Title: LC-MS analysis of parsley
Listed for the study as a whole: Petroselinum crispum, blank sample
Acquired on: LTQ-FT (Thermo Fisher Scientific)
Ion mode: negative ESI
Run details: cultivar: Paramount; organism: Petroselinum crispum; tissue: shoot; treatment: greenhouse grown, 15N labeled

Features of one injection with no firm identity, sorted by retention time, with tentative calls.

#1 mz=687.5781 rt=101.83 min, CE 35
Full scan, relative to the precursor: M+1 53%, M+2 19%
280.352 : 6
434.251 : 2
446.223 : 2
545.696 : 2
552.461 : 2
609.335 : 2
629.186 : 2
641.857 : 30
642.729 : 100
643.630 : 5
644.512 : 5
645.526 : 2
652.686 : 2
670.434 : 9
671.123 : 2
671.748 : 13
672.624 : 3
Likely inorganic or metal-containing ion. A better scan would help confirm this.

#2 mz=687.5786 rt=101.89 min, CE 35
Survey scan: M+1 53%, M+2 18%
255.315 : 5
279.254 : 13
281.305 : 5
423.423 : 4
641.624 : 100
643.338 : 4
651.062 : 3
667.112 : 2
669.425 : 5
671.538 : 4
Likely inorganic or metal-containing ion. A better scan would help confirm this.

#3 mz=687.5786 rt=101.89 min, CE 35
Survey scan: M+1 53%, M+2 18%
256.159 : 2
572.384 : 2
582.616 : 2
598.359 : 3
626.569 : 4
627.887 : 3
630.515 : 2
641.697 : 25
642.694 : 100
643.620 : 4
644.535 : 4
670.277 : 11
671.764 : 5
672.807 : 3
Likely inorganic or metal-containing ion.

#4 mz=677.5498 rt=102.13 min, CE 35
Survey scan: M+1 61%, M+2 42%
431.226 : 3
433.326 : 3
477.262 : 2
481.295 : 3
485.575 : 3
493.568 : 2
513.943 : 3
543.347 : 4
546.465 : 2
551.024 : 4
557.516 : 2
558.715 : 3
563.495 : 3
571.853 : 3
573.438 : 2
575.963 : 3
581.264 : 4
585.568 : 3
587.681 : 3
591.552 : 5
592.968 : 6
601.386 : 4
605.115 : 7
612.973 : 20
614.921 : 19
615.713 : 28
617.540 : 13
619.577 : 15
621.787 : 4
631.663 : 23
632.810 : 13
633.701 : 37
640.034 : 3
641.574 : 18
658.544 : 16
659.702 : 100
Likely inorganic or metal-containing ion.

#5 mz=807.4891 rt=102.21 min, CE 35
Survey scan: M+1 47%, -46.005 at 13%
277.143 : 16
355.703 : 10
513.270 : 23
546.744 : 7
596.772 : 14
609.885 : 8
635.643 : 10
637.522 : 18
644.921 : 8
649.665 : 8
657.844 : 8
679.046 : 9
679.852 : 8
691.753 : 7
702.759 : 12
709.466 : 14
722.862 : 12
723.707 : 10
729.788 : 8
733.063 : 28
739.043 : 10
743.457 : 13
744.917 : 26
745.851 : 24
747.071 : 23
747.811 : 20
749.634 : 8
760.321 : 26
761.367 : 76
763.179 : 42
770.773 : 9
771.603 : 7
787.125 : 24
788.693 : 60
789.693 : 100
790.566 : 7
Ion formula probably C44H71O13-. Much of the strong signal is not assigned to this ion.

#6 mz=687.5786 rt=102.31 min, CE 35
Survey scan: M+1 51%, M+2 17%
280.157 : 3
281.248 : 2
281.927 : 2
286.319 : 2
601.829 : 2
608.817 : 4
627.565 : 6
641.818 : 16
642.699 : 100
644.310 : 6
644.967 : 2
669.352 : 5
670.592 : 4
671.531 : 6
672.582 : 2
Likely inorganic or metal-containing ion.

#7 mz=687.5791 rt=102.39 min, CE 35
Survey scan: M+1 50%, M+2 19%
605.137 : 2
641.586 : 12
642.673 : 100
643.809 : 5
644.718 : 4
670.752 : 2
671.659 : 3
Likely inorganic or metal-containing ion.

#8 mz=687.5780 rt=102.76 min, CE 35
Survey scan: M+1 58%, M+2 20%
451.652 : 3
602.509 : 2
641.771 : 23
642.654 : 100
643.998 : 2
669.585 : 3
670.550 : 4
Likely inorganic or metal-containing ion.

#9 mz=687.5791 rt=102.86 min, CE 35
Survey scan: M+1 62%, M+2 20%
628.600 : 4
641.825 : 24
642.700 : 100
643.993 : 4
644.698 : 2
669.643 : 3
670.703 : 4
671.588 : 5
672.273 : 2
Likely inorganic or metal-containing ion.

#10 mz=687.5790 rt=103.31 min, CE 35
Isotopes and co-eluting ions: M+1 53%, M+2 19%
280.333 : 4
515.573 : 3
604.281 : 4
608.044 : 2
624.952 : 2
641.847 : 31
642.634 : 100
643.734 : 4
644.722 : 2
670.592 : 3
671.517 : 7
Likely inorganic or metal-containing ion.

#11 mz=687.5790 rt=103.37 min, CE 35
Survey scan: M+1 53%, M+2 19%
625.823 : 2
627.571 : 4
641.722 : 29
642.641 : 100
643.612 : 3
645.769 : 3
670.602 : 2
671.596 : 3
Likely inorganic or metal-containing ion. A better scan would help confirm this.

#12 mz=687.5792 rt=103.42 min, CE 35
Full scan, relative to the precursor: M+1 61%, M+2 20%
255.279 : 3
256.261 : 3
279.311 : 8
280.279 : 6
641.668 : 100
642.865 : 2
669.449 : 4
Likely inorganic or metal-containing ion. A better scan would help confirm this.

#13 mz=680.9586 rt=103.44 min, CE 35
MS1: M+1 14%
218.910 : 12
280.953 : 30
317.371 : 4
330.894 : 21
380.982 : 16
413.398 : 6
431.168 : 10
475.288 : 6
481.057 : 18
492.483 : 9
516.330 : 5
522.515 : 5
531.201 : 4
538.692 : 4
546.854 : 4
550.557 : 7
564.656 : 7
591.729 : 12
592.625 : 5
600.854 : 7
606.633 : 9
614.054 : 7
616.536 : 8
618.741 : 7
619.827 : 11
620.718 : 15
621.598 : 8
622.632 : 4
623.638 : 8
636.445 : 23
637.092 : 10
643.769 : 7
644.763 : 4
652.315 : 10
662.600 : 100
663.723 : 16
Likely inorganic or metal-containing ion.

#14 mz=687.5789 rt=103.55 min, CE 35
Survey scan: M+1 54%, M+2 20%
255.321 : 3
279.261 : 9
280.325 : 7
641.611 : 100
Likely inorganic or metal-containing ion. A better scan would help confirm this.

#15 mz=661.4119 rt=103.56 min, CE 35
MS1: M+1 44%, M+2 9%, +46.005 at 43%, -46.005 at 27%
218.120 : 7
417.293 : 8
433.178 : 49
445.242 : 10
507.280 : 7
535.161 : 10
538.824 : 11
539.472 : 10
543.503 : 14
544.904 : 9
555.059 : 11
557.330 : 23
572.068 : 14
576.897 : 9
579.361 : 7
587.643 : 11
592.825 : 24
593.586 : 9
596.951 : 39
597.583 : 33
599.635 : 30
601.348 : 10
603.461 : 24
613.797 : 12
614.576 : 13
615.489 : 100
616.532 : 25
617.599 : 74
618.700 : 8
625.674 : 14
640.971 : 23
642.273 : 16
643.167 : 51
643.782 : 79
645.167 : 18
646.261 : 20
Ion formula probably C41H57O7-. A better scan would help confirm this. Much of the strong signal is not assigned to this ion.

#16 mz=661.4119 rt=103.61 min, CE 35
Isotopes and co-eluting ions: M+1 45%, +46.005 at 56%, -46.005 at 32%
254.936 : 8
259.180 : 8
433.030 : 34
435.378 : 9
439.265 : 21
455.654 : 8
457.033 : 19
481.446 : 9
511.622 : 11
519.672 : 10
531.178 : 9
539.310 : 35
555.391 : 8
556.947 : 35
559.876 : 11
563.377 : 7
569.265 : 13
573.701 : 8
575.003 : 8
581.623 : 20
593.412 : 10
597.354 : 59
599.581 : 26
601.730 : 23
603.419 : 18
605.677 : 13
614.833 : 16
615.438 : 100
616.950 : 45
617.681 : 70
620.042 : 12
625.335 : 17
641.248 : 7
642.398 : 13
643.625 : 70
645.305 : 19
Ion formula probably C41H57O7-. A better scan would help confirm this. Much of the strong signal is not assigned to this ion.
